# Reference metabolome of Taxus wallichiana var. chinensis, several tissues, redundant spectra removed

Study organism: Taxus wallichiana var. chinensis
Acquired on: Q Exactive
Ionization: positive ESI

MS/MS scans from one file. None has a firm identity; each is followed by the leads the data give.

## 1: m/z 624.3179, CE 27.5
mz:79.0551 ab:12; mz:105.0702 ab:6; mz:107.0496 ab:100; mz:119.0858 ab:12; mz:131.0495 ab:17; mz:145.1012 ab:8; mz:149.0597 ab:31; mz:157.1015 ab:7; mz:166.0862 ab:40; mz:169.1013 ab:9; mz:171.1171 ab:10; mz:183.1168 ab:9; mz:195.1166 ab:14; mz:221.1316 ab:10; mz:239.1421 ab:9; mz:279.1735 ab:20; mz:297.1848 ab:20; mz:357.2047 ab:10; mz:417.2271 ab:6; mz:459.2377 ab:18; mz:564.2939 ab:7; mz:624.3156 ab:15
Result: Fragments with one fitting formula: 171.1171 C13H15+, 169.1013 C13H13+, 157.1015 C12H13+, 145.1012 C11H13+, 119.0858 C9H11+, 107.0496 C7H7O+, 105.0702 C8H9+. No confident formula. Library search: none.

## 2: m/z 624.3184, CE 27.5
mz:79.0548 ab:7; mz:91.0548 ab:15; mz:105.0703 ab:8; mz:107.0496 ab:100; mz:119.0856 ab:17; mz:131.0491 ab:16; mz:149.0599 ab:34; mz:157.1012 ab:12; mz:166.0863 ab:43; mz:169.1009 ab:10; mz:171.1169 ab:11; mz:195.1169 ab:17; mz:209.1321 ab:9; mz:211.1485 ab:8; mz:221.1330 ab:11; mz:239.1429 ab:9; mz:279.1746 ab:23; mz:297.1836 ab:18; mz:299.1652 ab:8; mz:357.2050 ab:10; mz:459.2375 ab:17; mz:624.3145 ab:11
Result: Fragments with one fitting formula: 171.1169 C13H15+, 169.1009 C13H13+, 166.0863 C9H12NO2+, 157.1012 C12H13+, 119.0856 C9H11+, 107.0496 C7H7O+, 105.0703 C8H9+, 91.0548 C7H7+. Tentative formulas, best first: C30H51NNaO9S+ 0.14. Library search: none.

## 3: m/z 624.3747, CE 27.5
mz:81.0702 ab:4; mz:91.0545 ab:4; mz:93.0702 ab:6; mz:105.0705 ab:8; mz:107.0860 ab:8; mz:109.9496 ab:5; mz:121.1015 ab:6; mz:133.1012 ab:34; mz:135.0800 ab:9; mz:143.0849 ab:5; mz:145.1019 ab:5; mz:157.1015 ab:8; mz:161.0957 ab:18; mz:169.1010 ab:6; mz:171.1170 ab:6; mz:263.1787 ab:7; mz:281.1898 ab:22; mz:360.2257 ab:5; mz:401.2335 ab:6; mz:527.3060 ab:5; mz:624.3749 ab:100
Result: Fragments with one fitting formula: 171.1170 C13H15+, 169.1010 C13H13+, 161.0957 C11H13O+, 157.1015 C12H13+, 133.1012 C10H13+, 121.1015 C9H13+, 107.0860 C8H11+, 93.0702 C7H9+, 91.0545 C7H7+, 81.0702 C6H9+. No confident formula. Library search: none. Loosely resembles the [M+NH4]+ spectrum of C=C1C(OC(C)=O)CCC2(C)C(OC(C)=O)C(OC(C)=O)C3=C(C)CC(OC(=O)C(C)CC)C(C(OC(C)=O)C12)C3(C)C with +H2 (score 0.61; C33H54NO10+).

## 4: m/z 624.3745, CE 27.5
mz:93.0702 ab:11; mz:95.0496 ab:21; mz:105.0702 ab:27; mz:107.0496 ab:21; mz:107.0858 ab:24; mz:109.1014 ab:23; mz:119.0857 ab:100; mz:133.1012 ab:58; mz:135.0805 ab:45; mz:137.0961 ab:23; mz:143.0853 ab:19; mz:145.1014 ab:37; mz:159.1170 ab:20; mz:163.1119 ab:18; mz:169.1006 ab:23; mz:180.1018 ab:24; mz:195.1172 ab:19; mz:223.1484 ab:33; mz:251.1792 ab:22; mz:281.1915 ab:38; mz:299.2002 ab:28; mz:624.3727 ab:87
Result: Tentative formulas, best first: C33H54NO10+ 0.82. Assuming C33H54NO10+: assigned ions: 299.2002 C20H27O2+, 251.1792 C19H23+, 223.1484 C17H19+, 195.1172 C15H15+, 180.1018 C10H14NO2+, 169.1006 C13H13+, 163.1119 C11H15O+, 159.1170 C12H15+, 145.1014 C11H13+, 143.0853 C11H11+, 137.0961 C9H13O+, 135.0805 C9H11O+, 133.1012 C10H13+, 119.0857 C9H11+, 109.1014 C8H13+, 107.0858 C8H11+, 107.0496 C7H7O+, 105.0702 C8H9+, 95.0496 C6H7O+, 93.0702 C7H9+. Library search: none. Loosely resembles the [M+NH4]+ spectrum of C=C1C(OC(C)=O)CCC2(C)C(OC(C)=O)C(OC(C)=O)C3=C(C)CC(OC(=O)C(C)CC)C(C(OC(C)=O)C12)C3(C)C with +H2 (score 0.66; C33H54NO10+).

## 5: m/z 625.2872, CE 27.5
mz:110.0964 ab:7 C7H12N+; mz:124.0754 ab:7 C7H10NO+; mz:138.0914 ab:10 C8H12NO+; mz:154.0866 ab:8 C8H12NO2+; mz:164.0702 ab:5 C9H10NO2+; mz:166.0862 ab:37 C9H12NO2+; mz:183.1134 ab:4 C9H15N2O2+; mz:258.1129 ab:5 C15H16NO3+; mz:261.0872 ab:4 C13H13N2O4+; mz:263.1030 ab:7 C13H15N2O4+; mz:275.1392 ab:5 C15H19N2O3+; mz:301.1176 ab:11 C16H17N2O4+; mz:305.1136 ab:5 C15H17N2O5+; mz:330.1450 ab:6 C17H20N3O4+; mz:379.1654 ab:5 C22H23N2O4+; mz:397.1741 ab:12 C19H27NO8+•; mz:424.1855 ab:5 C20H28N2O8+•; mz:425.1686 ab:7 C20H27NO9+•; mz:442.1973 ab:5 C23H28N3O6+; mz:468.1767 ab:5 C24H26N3O7+; mz:607.2761 ab:14 C32H39N4O8+; mz:625.2854 ab:100 precursor
Result: Tentative composition C32H41N4O9+. Confidence 0.65.

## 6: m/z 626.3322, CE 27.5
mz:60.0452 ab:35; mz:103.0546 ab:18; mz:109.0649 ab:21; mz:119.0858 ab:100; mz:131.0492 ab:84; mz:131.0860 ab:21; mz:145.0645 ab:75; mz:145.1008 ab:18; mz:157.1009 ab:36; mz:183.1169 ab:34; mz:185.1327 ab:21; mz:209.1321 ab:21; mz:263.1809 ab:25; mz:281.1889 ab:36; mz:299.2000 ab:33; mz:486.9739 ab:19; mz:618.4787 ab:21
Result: Fragments with one fitting formula: 157.1009 C12H13+, 145.0645 C10H9O+, 131.0860 C10H11+, 119.0858 C9H11+, 109.0649 C7H9O+, 103.0546 C8H7+. No confident formula. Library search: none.

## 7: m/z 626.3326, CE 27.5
mz:95.0859 ab:30 C7H11+; mz:105.0704 ab:26 C8H9+; mz:109.1018 ab:26 C8H13+; mz:119.0858 ab:44 C9H11+; mz:121.1015 ab:20 C9H13+; mz:131.0494 ab:52 C9H7O+; mz:131.0857 ab:26 C10H11+; mz:133.1012 ab:32 C10H13+; mz:143.0856 ab:40 C11H11+; mz:155.0857 ab:40 C12H11+; mz:157.1011 ab:39 C12H13+; mz:169.1013 ab:32 C13H13+; mz:181.1016 ab:21 C14H13+; mz:183.1170 ab:25 C14H15+; mz:193.1007 ab:22 C15H13+; mz:195.1171 ab:28 C15H15+; mz:207.1168 ab:38 C16H15+; mz:221.1325 ab:27 C17H17+; mz:223.1489 ab:27 C17H19+; mz:248.1554 ab:21 C19H20+•; mz:263.1793 ab:100 C20H23+; mz:281.1900 ab:46 C20H25O+
Result: Likely formula C35H44O9 ([M+NH4]+, ion C35H48NO9+). Likely class: Prenol lipids. Confidence 0.72.
Candidates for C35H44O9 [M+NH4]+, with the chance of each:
  Taxezopidine G, C=C1C(OC(=O)C=Cc2ccccc2)CCC2(C)C(OC(C)=O)C(OC(C)=O)C3=C(C)C(OC(C)=O)CC(C(O)C12)C3(C)C, p=22%
  9-Deacetyltaxinine E, C=C1C(OC(=O)C=Cc2ccccc2)CCC2(C)C(O)C(OC(C)=O)C3=C(C)C(OC(C)=O)CC(C(OC(C)=O)C12)C3(C)C, p=6%
  Taxezopidine H, C=C1C(OC(=O)C=Cc2ccccc2)CC(OC(C)=O)C2(C)C1CC1CC(O)C(C)=C(C(OC(C)=O)C2OC(C)=O)C1(C)C, p=4%
  C=C1C(OC(=O)C=Cc2ccccc2)CCC2(C)C1CC1(C(C)(C)O)CC(OC(C)=O)C(C)=C1C(OC(C)=O)C2OC(C)=O, p=3%
  not listed, p=65%

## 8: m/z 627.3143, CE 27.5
mz:62.9319 ab:3; mz:93.0702 ab:3 C7H9+; mz:95.0495 ab:4 C6H7O+; mz:105.0702 ab:6 C8H9+; mz:119.0860 ab:12 C9H11+; mz:124.9995 ab:3; mz:131.0857 ab:3 C10H11+; mz:133.1015 ab:18 C10H13+; mz:135.8253 ab:3; mz:143.0854 ab:5 C11H11+; mz:145.1016 ab:4 C11H13+; mz:157.1013 ab:6 C12H13+; mz:207.1175 ab:7 C16H15+; mz:221.1319 ab:7 C17H17+; mz:230.9807 ab:3; mz:248.1570 ab:4 C19H20+•; mz:263.1784 ab:3; mz:565.8731 ab:3; mz:567.2960 ab:5 C33H43O8+; mz:627.3136 ab:100 precursor
Result: Tentatively C=C1C(OC(C)=O)CCC2(C)C(OC(C)=O)C(OC(C)=O)C3=C(C)CC(OC(=O)C(C)CC)C(C(OC(C)=O)C12)C3(C)C (C33H48O10, [M+Na]+). Confidence 0.62.
Candidates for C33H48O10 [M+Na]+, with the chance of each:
  C=C1C(OC(C)=O)CCC2(C)C(OC(C)=O)C(OC(C)=O)C3=C(C)CC(OC(=O)C(C)CC)C(C(OC(C)=O)C12)C3(C)C, p=62%
  C=C1C(OC(C)=O)CC(OC(C)=O)C2(C)C(OC(C)=O)C(OC(C)=O)C3=C(C)CCC(C(OC(=O)C(C)CC)C12)C3(C)C, p=21%
  C=C1C(OC(C)=O)CCC2(C)CC(OC(C)=O)C3=C(C)CC(OC(=O)C(C)C(C)OC(C)=O)C(C(OC(C)=O)C12)C3(C)C (in silico), p=3%
  not listed, p=14%

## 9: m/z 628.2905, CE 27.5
mz:91.0548 ab:100 C7H7+; mz:105.0339 ab:44 C7H5O+; mz:119.0493 ab:19 C8H7O+; mz:134.0965 ab:67 C9H12N+; mz:155.0854 ab:18 C12H11+; mz:165.0696 ab:19 C13H9+; mz:167.0856 ab:29 C13H11+; mz:179.0854 ab:41 C14H11+; mz:180.0935 ab:24 C14H12+•; mz:181.1012 ab:29 C14H13+; mz:192.0929 ab:16 C15H12+•; mz:193.1011 ab:20 C15H13+; mz:194.1090 ab:44 C15H14+•; mz:195.1167 ab:16 C15H15+; mz:207.1169 ab:17 C16H15+; mz:209.1325 ab:72 C16H17+; mz:210.1123 ab:73 C11H16NO3+; mz:222.1038 ab:15 C16H14O+•; mz:237.1272 ab:33 C17H17O+; mz:446.2320 ab:30 C28H32NO4+; mz:506.2533 ab:26 C30H36NO6+; mz:628.2886 ab:95 precursor
Result: Likely formula C37H41NO8 ([M+H]+, ion C37H42NO8+). Confidence 0.85.

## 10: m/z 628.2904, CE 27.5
mz:91.0547 ab:100 C7H7+; mz:105.0339 ab:40 C7H5O+; mz:119.0493 ab:18 C8H7O+; mz:134.0965 ab:55 C9H12N+; mz:155.0853 ab:14 C12H11+; mz:165.0697 ab:14 C13H9+; mz:167.0854 ab:29 C13H11+; mz:179.0853 ab:34 C14H11+; mz:180.0932 ab:23 C14H12+•; mz:181.1011 ab:28 C14H13+; mz:193.1011 ab:19 C15H13+; mz:194.1090 ab:49 C15H14+•; mz:195.1168 ab:14 C15H15+; mz:207.1166 ab:16 C16H15+; mz:209.1324 ab:71 C16H17+; mz:210.1124 ab:73 C11H16NO3+; mz:219.1169 ab:13 C17H15+; mz:222.1037 ab:14 C16H14O+•; mz:237.1272 ab:31 C17H17O+; mz:446.2324 ab:26 C28H32NO4+; mz:506.2534 ab:29 C30H36NO6+; mz:628.2891 ab:90 precursor
Result: Likely formula C37H41NO8 ([M+H]+, ion C37H42NO8+). Confidence 0.85.

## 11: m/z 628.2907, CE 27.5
mz:91.0548 ab:100 C7H7+; mz:105.0340 ab:29 C7H5O+; mz:119.0493 ab:19 C8H7O+; mz:134.0965 ab:49 C9H12N+; mz:155.0856 ab:10 C12H11+; mz:165.0695 ab:9 C13H9+; mz:167.0854 ab:21 C13H11+; mz:179.0854 ab:26 C14H11+; mz:180.0934 ab:16 C14H12+•; mz:181.1011 ab:18 C14H13+; mz:192.0931 ab:10; mz:193.1011 ab:13 C15H13+; mz:194.1089 ab:31 C15H14+•; mz:195.1168 ab:13 C15H15+; mz:207.1165 ab:10 C16H15+; mz:209.1324 ab:50 C16H17+; mz:210.1125 ab:81 C11H16NO3+; mz:219.1163 ab:11 C17H15+; mz:222.1036 ab:11 C16H14O+•; mz:237.1271 ab:24 C17H17O+; mz:446.2307 ab:15 C25H34O7+•; mz:506.2533 ab:16 C30H36NO6+
Result: Likely formula C37H41NO8 ([M+H]+, ion C37H42NO8+). Confidence 0.85.

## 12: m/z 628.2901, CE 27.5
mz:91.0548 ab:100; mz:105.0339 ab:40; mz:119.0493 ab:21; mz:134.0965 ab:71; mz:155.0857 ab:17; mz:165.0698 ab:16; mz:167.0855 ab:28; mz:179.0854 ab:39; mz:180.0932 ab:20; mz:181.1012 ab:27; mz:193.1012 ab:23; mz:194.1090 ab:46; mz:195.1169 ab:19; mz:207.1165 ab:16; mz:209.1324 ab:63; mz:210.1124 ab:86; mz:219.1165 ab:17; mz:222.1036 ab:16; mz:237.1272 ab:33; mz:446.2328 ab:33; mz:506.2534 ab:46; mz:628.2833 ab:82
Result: Fragments with one fitting formula: 155.0857 C12H11+, 134.0965 C9H12N+, 91.0548 C7H7+. Commonly read as 91.0548 (benzyl or tropylium), though other structures fit. Tentative formulas, best first: C37H42NO8+ 0.43. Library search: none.

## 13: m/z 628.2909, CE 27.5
mz:91.0548 ab:100 C7H7+; mz:105.0340 ab:42 C7H5O+; mz:119.0493 ab:20 C8H7O+; mz:134.0966 ab:64 C9H12N+; mz:155.0854 ab:14 C12H11+; mz:165.0698 ab:17 C13H9+; mz:167.0854 ab:32 C13H11+; mz:179.0855 ab:42 C14H11+; mz:180.0934 ab:22 C14H12+•; mz:181.1011 ab:30 C14H13+; mz:192.0932 ab:15 C15H12+•; mz:193.1014 ab:19 C15H13+; mz:194.1091 ab:45 C15H14+•; mz:195.1170 ab:17 C15H15+; mz:207.1166 ab:17 C16H15+; mz:209.1325 ab:76 C16H17+; mz:210.1125 ab:75 C11H16NO3+; mz:219.1166 ab:14 C17H15+; mz:237.1272 ab:36 C17H17O+; mz:446.2328 ab:29 C28H32NO4+; mz:506.2538 ab:28 C30H36NO6+; mz:628.2894 ab:91 precursor
Result: Likely formula C37H41NO8 ([M+H]+, ion C37H42NO8+). Confidence 0.85.

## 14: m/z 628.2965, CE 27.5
mz:91.0547 ab:19 C7H7+; mz:133.0648 ab:17 C9H9O+; mz:195.1168 ab:18 C15H15+; mz:209.0963 ab:18 C15H13O+; mz:210.1118 ab:16 C11H16NO3+; mz:211.1133 ab:25; mz:223.1114 ab:28 C16H15O+; mz:225.1266 ab:25 C16H17O+; mz:241.1226 ab:19 C16H17O2+; mz:253.1217 ab:24 C17H17O2+; mz:265.1585 ab:28 C19H21O+; mz:283.1694 ab:16 C19H23O2+; mz:293.1531 ab:39 C20H21O2+; mz:311.1641 ab:31 C20H23O3+; mz:329.1743 ab:16 C20H25O4+; mz:353.1751 ab:20; mz:373.1642 ab:77 C21H25O6+; mz:413.1932 ab:21; mz:415.1753 ab:39; mz:473.2192 ab:26; mz:491.2262 ab:24; mz:533.2389 ab:100 C28H37O10+
Result: Tentative composition C30H46NO13+. Likely class: Prenol lipids. Confidence 0.84.

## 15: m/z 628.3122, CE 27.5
mz:79.0549 ab:7 C6H7+; mz:105.0700 ab:3; mz:107.0496 ab:100 C7H7O+; mz:134.0964 ab:14 C9H12N+; mz:143.0857 ab:7 C11H11+; mz:149.0599 ab:21 C9H9O2+; mz:167.0852 ab:4; mz:181.1013 ab:6 C14H13+; mz:194.1178 ab:79 C11H16NO2+; mz:199.1119 ab:12 C14H15O+; mz:209.1325 ab:9 C16H17+; mz:227.1429 ab:4 C16H19O+; mz:237.1280 ab:3; mz:245.1530 ab:4; mz:432.2531 ab:4; mz:450.2621 ab:12 C25H38O7+•; mz:510.2828 ab:4; mz:628.3107 ab:41 precursor
Result: Tentative composition C34H46NO10+. Confidence 0.51.
